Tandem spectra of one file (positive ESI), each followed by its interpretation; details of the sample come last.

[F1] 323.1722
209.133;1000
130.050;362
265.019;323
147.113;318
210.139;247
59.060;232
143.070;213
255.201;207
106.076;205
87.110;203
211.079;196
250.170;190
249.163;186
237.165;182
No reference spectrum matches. No confident formula. By mass alone: 143.070 C7H11O3+, 130.050 C5H8NO3+, 59.060 C2H7N2+.

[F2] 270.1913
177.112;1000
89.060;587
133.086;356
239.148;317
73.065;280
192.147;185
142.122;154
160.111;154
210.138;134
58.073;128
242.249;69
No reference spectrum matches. No confident formula. Precursor loses CH5N to 239.148. By mass alone: 160.111 C11H14N+.

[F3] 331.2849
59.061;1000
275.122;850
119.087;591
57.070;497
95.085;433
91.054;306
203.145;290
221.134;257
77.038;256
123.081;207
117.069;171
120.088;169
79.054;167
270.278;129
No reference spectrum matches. No confident formula. By mass alone: 123.081 C8H11O+, 117.069 C9H9+, 95.085 C7H11+, 91.054 C7H7+, 79.054 C6H7+, 77.038 C6H5+, 59.061 C2H7N2+, 57.070 C4H9+. Possible markers: 91.054 (benzyl or tropylium).

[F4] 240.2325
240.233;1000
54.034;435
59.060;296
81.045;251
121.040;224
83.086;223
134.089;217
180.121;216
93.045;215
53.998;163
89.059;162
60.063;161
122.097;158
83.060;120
Tentative composition C15H30NO+.

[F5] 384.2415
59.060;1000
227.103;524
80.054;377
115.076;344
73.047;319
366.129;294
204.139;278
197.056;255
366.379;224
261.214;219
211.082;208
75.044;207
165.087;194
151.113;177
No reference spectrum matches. No confident formula. By mass alone: 115.076 C6H11O2+, 75.044 C3H7O2+, 59.060 C2H7N2+.

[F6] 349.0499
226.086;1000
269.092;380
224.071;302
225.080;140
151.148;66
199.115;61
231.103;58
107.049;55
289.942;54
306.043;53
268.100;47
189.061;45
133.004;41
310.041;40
Tentative composition C15H13N2O6S+.
Peaks:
107.049 C7H7O+
224.071 C14H10NO2+
226.086 C14H12NO2+
269.092 C15H13N2O3+
306.043 C14H12NO5S+

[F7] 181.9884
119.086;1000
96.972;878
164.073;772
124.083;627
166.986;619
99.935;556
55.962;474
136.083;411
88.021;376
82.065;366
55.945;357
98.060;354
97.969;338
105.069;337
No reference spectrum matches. No confident formula.

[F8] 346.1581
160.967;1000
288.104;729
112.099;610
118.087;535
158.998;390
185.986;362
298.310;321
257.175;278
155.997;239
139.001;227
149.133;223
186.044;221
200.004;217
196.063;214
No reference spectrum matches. No confident formula. By mass alone: 149.133 C11H17+, 118.087 C5H12NO2+.
